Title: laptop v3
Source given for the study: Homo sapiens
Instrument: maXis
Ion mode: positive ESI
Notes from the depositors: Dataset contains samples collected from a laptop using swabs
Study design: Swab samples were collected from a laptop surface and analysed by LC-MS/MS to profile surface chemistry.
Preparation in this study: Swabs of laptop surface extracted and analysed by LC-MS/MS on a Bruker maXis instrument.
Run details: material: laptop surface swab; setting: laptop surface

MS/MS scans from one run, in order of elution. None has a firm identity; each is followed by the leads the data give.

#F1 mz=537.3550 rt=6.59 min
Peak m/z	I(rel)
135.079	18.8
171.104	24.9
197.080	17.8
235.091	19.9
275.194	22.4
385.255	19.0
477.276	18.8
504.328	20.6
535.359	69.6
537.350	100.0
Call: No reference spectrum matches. No formula scored well.

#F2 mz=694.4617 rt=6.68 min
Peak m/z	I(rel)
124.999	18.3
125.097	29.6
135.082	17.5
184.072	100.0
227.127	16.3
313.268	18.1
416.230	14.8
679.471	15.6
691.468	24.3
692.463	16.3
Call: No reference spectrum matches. No formula scored well. Low-mass fragments fit 125.097 C8H13O+.

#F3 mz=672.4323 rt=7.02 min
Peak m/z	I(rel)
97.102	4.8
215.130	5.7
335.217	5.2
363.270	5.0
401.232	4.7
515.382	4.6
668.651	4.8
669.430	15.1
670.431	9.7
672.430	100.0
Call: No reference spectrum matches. No formula scored well. Low-mass fragments fit 97.102 C7H13+.

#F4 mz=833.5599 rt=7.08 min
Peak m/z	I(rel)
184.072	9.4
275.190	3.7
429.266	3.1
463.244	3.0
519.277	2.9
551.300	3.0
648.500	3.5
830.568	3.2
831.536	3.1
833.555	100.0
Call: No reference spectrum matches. No formula scored well.

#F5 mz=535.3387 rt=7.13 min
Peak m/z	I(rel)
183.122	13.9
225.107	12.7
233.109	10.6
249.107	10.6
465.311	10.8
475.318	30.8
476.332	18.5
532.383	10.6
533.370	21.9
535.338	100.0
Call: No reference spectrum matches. No formula scored well. Mass differences fit C2H4O2 to 475.318.

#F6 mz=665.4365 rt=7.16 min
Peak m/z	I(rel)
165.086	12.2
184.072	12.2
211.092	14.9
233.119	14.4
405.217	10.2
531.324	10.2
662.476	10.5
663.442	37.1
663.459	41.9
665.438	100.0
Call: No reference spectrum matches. No formula scored well.

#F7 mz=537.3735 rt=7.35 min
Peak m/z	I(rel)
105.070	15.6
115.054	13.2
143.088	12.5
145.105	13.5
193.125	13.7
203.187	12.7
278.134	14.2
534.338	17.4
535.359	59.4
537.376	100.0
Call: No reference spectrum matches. No formula scored well. Low-mass fragments fit 115.054 C9H7+, 105.070 C8H9+.

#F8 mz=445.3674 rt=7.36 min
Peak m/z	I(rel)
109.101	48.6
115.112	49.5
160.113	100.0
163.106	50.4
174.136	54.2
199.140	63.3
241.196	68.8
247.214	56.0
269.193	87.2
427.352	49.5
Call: Best ion formula, uncertain: C29H49O3+. Much of the strong signal is not assigned to this ion.

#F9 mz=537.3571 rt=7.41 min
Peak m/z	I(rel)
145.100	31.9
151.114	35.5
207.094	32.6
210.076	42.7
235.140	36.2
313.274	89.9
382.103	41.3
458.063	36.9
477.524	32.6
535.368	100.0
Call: Best ion formula, uncertain: C32H50NaO5+. This ion alone may not settle the call.

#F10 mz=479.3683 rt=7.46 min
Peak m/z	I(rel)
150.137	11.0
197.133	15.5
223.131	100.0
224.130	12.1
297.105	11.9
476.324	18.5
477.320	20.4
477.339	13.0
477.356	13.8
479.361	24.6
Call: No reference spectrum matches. No formula scored well.

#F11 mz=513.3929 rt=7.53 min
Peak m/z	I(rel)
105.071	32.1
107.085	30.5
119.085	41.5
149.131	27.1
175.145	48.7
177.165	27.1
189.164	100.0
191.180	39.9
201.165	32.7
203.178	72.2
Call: Ion formula C33H53O4+; adduct and structure open.

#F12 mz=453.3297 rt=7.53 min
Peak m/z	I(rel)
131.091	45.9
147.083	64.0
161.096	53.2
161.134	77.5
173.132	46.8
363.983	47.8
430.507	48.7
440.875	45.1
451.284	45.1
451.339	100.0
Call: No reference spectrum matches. No formula scored well. Low-mass fragments fit 173.132 C13H17+.

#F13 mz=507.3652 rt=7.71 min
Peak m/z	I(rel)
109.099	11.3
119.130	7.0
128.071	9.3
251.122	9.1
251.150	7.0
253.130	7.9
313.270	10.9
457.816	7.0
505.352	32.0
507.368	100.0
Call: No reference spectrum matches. No formula scored well. Low-mass fragments fit 128.071 C6H10NO2+, 119.130 C4H15N4+.

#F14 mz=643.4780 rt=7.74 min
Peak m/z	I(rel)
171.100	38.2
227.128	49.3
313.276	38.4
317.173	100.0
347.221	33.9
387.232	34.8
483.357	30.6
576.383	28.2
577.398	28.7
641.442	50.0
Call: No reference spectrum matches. No formula scored well.

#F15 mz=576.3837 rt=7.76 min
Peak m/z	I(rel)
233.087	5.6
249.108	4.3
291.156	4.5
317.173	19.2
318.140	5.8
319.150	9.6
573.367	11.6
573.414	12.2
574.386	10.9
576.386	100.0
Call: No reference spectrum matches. No formula scored well.

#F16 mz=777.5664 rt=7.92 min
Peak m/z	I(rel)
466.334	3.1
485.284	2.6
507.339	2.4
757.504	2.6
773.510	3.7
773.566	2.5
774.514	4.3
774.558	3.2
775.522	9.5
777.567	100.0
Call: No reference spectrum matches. No formula scored well.

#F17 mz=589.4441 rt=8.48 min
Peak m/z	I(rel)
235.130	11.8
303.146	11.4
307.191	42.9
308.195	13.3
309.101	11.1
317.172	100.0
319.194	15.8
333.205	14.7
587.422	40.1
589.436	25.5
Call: Best ion formula, uncertain: C34H62NaO6+. Confidence 0.60.
Peak formulas, by exact mass: 333.205 = C18H30NaO4+; 317.172 = C17H26NaO4+; 307.191 = C18H27O4+; 235.130 = C12H20NaO3+

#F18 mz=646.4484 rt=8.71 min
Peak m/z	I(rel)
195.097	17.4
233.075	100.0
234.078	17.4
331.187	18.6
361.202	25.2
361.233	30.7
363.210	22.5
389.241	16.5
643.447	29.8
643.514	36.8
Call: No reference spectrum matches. No formula scored well.

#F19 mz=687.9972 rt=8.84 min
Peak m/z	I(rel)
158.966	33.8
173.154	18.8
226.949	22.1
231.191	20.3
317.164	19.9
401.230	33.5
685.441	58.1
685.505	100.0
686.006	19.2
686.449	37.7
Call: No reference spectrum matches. No formula scored well. Low-mass fragments fit 173.154 C10H21O2+.

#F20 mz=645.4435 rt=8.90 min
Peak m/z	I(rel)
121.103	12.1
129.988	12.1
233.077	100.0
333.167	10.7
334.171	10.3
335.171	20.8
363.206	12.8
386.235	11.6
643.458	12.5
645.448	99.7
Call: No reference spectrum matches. No formula scored well.

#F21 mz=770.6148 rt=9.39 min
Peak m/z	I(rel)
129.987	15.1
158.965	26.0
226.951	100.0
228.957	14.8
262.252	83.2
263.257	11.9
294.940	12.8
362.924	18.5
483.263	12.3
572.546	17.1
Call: Ion C44H84NO9+, likely [M+H]+ of C44H83NO9; structure open. Much of the strong signal is not assigned to this ion.

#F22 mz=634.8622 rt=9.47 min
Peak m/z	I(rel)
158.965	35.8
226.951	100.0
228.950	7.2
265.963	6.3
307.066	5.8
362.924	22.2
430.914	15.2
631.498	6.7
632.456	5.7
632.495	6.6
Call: Reads as inorganic or metal-containing ion. Confidence 0.80.

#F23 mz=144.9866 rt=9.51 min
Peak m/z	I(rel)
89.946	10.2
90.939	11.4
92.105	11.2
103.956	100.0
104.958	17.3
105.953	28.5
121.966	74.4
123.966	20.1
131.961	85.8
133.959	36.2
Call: Reads as inorganic or metal-containing ion. Confidence 0.80.
